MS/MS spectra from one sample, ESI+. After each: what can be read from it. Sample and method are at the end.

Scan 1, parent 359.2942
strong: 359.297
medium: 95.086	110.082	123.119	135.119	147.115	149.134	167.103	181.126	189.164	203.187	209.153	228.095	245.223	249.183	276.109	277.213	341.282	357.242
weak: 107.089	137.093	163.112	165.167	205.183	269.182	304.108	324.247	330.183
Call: Ion formula C24H39O2+; adduct and structure open. Some main peaks are unassigned, so the spectrum may be mixed. RT 470 s.

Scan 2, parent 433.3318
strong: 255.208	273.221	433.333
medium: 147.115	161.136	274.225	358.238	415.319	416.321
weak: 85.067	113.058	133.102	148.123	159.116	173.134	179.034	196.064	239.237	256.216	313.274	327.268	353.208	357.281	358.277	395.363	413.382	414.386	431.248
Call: Ion formula C27H45O4+; adduct and structure open. A better scan would help confirm this. RT 476 s.

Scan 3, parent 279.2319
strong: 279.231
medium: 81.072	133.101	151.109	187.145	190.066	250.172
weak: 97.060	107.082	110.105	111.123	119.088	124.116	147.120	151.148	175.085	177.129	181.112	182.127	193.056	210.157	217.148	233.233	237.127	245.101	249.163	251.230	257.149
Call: Tentative composition C18H31O2+. RT 478 s.

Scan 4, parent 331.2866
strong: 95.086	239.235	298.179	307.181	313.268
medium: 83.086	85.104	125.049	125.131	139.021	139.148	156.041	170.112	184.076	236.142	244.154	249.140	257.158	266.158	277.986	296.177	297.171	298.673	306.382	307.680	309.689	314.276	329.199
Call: Ion formula C19H39O4+; adduct and structure open. A better scan would help confirm this. Some main peaks are unassigned, so the spectrum may be mixed. RT 472 s.

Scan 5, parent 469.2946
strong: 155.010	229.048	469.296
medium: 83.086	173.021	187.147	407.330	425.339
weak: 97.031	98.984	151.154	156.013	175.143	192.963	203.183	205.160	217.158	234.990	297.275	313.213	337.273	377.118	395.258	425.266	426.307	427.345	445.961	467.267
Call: Likely the lipid LPG O-16:1 (C22H45O8P, [M+H]+). A better scan would help confirm this. Confidence 0.85. RT 473 s.
Peak formulas, by exact mass: 83.086 = C6H11+ | 98.984 = H4O4P+ | 155.010 = C3H8O5P+ | 173.021 = C3H10O6P+ | 187.147 = C14H19+ | 205.160 = C14H21O+ | 217.158 = C15H21O+ | 313.213 = C14H34O5P+ | 337.273 = C21H37O3+ | 395.258 = C19H40O6P+ loss of C3H6O2 | 425.266 = C20H42O7P+ loss of C2H4O | 469.296 = C22H46O8P+ precursor

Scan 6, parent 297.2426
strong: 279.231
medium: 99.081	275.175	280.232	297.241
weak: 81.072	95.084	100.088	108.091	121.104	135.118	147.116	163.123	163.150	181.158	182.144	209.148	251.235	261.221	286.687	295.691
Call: C18H33O3+; most likely C18H32O3 as [M+H]+. No structure assigned. Confidence 0.86. RT 477 s.
Peak formulas, by exact mass: 95.084 = C7H11+ | 99.081 = C6H11O+ | 135.118 = C10H15+ | 147.116 = C11H15+ | 261.221 = C18H29O+ loss of 2 H2O | 279.231 = C18H31O2+ loss of H2O | 297.241 = C18H33O3+ precursor

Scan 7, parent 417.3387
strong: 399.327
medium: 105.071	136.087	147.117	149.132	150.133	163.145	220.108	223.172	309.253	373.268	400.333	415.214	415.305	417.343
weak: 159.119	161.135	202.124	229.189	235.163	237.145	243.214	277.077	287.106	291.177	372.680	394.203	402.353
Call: Tentative composition C27H45O3+. Confidence 0.63. RT 468 s.
Peak formulas, by exact mass: 105.071 = C8H9+ | 147.117 = C11H15+ | 149.132 = C11H17+ | 399.327 = C27H43O2+ loss of H2O

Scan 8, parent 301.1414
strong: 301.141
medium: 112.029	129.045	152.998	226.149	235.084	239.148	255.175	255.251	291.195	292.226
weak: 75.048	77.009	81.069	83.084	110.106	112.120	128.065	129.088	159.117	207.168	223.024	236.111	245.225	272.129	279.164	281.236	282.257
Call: Tentative composition C16H22NaO4+. This ion alone may not settle the call. RT 468 s.

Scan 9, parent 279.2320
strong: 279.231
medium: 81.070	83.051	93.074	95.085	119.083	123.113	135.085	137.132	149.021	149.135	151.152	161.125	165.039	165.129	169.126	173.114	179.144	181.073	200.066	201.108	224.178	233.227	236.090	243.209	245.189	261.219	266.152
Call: Ion formula C18H31O2+; adduct and structure open. Some main peaks are unassigned, so the spectrum may be mixed. RT 477 s.

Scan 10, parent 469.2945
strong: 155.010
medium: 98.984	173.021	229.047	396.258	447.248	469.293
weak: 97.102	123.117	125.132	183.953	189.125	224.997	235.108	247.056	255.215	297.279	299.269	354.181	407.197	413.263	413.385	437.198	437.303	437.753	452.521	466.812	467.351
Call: Likely the lipid LPG O-16:1 (C22H45O8P, [M+H]+). A better scan would help confirm this. Confidence 0.85. RT 475 s.
Peak formulas, by exact mass: 97.102 = C7H13+ | 98.984 = H4O4P+ | 123.117 = C9H15+ | 125.132 = C9H17+ | 155.010 = C3H8O5P+ | 173.021 = C3H10O6P+ | 229.047 = C6H14O7P+ | 235.108 = C10H20O4P+ | 297.279 = C19H37O2+ | 413.263 = C19H42O7P+ loss of C3H4O | 469.293 = C22H46O8P+ precursor

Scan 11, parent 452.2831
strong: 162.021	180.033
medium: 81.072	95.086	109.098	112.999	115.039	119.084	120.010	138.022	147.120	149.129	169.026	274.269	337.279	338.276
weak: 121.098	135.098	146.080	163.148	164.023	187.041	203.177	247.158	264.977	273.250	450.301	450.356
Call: Tentative composition C25H42NO4S+. Confidence 0.60. RT 471 s.
Peak formulas, by exact mass: 95.086 = C7H11+ | 115.039 = C5H7O3+ | 120.010 = C3H6NO2S+ | 138.022 = C3H8NO3S+ | 146.080 = C6H12NO3+ | 147.120 = C8H19S+ | 162.021 = C5H8NO3S+ | 163.148 = C12H19+ | 180.033 = C5H10NO4S+ | 187.041 = C11H7O3+
Chance of each structure for C25H41NO4S [M+H]+: 0.15 CC(=O)NC(CS(=O)CC=C(C)CCC=C(C)CCC=C(C)CCC=C(C)C)C(=O)O | 0.85 other

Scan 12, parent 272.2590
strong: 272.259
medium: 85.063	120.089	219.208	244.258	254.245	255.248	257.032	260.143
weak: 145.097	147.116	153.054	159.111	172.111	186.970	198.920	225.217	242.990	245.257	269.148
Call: Tentative composition C16H34NO2+. RT 465 s.

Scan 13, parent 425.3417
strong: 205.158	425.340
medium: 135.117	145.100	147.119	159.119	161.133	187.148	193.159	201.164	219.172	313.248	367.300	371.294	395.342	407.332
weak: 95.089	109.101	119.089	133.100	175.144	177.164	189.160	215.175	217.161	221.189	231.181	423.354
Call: C29H45O2+; most likely C29H44O2 as [M+H]+. No structure assigned. Likely class: Prenol lipids. Confidence 0.74. RT 469 s.
Peak formulas, by exact mass: 109.101 = C8H13+ | 133.100 = C10H13+ | 135.117 = C10H15+ | 161.133 = C12H17+ | 177.164 = C13H21+ | 187.148 = C14H19+ | 193.159 = C13H21O+ | 201.164 = C15H21+ | 205.158 = C14H21O+ | 221.189 = C15H25O+ | 367.300 = C26H39O+ loss of C3H6O | 371.294 = C25H39O2+ loss of C4H6 | 407.332 = C29H43O+ loss of H2O | 425.340 = C29H45O2+ precursor

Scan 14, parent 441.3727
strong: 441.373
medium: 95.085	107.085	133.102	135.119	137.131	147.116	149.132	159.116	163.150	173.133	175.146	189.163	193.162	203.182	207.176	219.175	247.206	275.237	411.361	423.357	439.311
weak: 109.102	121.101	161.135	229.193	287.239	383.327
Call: Ion formula C30H49O2+; adduct and structure open. RT 478 s.

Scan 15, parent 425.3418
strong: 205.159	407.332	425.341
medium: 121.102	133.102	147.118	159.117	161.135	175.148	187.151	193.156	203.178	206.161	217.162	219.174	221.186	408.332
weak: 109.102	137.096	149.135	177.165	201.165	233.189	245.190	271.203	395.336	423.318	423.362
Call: C29H45O2+; most likely C29H44O2 as [M+H]+. No structure assigned. Likely class: Prenol lipids. Confidence 0.75. RT 471 s.
Peak formulas, by exact mass: 109.102 = C8H13+ | 121.102 = C9H13+ | 133.102 = C10H13+ | 137.096 = C9H13O+ | 147.118 = C11H15+ | 159.117 = C12H15+ | 175.148 = C13H19+ | 177.165 = C13H21+ | 201.165 = C15H21+ | 205.159 = C14H21O+ | 219.174 = C15H23O+ | 233.189 = C16H25O+ | 245.190 = C17H25O+ | 407.332 = C29H43O+ loss of H2O | 425.341 = C29H45O2+ precursor

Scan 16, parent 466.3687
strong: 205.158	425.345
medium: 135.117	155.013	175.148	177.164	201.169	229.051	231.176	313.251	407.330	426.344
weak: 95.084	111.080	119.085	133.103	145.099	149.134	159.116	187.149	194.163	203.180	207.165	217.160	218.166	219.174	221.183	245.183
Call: Tentative composition C31H48NO2+. This ion alone may not settle the call. Confidence 0.79. RT 471 s.
Peak formulas, by exact mass: 95.084 = C7H11+ | 111.080 = C7H11O+ | 119.085 = C9H11+ | 135.117 = C10H15+ | 149.134 = C11H17+ | 159.116 = C12H15+ | 175.148 = C13H19+ | 177.164 = C13H21+ | 187.149 = C14H19+ | 203.180 = C15H23+ | 205.158 = C14H21O+ | 217.160 = C15H21O+ | 219.174 = C15H23O+ | 231.176 = C16H23O+ | 313.251 = C22H33O+ | 407.330 = C29H43O+ loss of C2H5NO | 425.345 = C29H45O2+ loss of C2H3N

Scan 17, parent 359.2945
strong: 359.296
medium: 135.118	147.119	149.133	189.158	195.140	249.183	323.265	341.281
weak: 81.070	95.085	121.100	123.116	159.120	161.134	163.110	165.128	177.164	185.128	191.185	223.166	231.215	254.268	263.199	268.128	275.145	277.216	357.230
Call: Ion formula C24H39O2+; adduct and structure open. RT 469 s.

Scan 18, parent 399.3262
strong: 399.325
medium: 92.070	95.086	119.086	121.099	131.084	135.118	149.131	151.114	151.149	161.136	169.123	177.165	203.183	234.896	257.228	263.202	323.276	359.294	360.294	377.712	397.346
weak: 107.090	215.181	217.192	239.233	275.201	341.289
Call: Tentative composition C27H43O2+. RT 468 s.

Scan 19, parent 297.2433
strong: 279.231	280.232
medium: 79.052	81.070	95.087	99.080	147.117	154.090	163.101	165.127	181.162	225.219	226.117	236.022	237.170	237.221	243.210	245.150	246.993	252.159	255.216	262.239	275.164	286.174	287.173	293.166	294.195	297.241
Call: Ion formula C18H33O3+; adduct and structure open. Some main peaks are unassigned, so the spectrum may be mixed. RT 476 s.

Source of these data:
Organism: Mus musculus
Mass spectrometer: Bruker impact HD (Q-TOF)
Preparation in this study: Tissue and biofluid extracts analysed by LC-MS/MS on a Bruker impact HD Q-TOF.
Sample: treatment: poly(I:C) (maternal immune stimulation); time: embryonic day 17.5
Title: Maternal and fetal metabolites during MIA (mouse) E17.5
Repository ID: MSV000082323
